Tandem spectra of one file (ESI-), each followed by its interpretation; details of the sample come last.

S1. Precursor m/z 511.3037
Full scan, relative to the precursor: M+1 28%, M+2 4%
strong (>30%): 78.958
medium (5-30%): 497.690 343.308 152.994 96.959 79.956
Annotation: Best ion formula, uncertain: C24H48O9P-. This scan alone may not settle the call. Some main peaks are unassigned, so the spectrum may be mixed. Eluted at 9.1 min. Collision energy 60.

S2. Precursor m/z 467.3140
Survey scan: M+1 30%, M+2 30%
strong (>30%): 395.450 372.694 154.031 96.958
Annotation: Best ion formula, uncertain: C28H44NaO4-. Another ion of the same compound would help confirm this. Some main peaks are unassigned, so the spectrum may be mixed. Eluted at 9.8 min. Collision energy 60.

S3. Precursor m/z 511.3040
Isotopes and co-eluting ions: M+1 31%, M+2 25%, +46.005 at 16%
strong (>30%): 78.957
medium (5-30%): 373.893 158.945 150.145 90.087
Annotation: Best ion formula, uncertain: C24H48O9P-. Some main peaks are unassigned, so the spectrum may be mixed. Eluted at 9.9 min. Collision energy 60.

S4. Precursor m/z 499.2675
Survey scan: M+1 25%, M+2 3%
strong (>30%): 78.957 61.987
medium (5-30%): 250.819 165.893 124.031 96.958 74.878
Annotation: Best ion formula, uncertain: C22H44O10P-. Another ion of the same compound would help confirm this. Some main peaks are unassigned, so the spectrum may be mixed. Eluted at 10.0 min. Collision energy 60.

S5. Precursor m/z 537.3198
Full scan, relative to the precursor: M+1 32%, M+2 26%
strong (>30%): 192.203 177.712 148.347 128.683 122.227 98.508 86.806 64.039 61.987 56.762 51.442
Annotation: Best ion formula, uncertain: C31H46NaO6-. Another ion of the same compound would help confirm this. Some main peaks are unassigned, so the spectrum may be mixed. Eluted at 10.2 min. Collision energy 60.

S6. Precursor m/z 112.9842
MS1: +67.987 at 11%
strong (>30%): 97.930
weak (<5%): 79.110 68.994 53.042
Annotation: Likely inorganic or metal-containing ion. Confidence 0.65. Eluted at 10.6 min. Collision energy 60.

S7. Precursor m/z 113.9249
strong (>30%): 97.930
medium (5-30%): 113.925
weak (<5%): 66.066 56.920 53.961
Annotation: Likely inorganic or metal-containing ion. Confidence 0.65. Eluted at 12.4 min. Collision energy 60.

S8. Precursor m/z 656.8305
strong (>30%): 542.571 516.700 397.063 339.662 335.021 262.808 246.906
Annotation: Likely inorganic or metal-containing ion. Confidence 0.65. Eluted at 12.6 min. Collision energy 60.

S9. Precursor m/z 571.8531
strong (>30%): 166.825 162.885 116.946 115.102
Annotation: Likely inorganic or metal-containing ion. Confidence 0.65. Eluted at 12.8 min. Collision energy 60.

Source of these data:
Species: Rattus norvegicus
Acquired on: Thermo Q Exactive Orbitrap
Dose: 100 mg/kg body weight
Material: feces
Time: 2 weeks
Health: CCl4-induced liver fibrosis
Sample: concentration: 100 mg/kg (body weight); sample source: Sily
Project: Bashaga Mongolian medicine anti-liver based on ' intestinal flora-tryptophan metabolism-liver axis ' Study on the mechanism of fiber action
